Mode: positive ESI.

{"Title": "S1", "Precursor": 165.1136, "ChargeState": "1+", "ms2": {"56.0500": [16, "C3H6N+"],"59.0608": [11, "C2H7N2+"],"74.0239": 71,"75.0266": 18,"81.0449": [30, "C4H5N2+ (C4H8N2 lost)"],"84.9598": 11,"95.0492": 5,"102.0550": 12,"107.0605": [17, "C6H7N2+ (C2H6N2 lost)"],"119.0494": 6,"120.0810": 4,"122.0715": [57, "C6H8N3+ (C2H5N lost)"],"123.0442": 19,"123.0793": 7,"124.0872": [14, "C6H10N3+ (C2H3N lost)"],"137.0121": 24,"139.0982": [29, "C6H11N4+ (C2H2 lost)"],"140.0821": 3,"146.9964": 3,"147.0443": 4,"148.0872": [7, "C8H10N3+ (NH3 lost)"],"149.0269": 12,"155.0224": 5,"165.1136": [100, "C8H13N4+ precursor"]}}
Likely formula C8H12N4 ([M+H]+, ion C8H13N4+). Likely class: Diazinanes. Retention 0.3 min.
Chance of each structure for C8H12N4 [M+H]+: Pyrimidinylpiperazine, c1cnc(N2CCNCC2)nc1: 46% | CC=NNc1ccc(N)cc1N (in silico): 3% | none of these: 51%
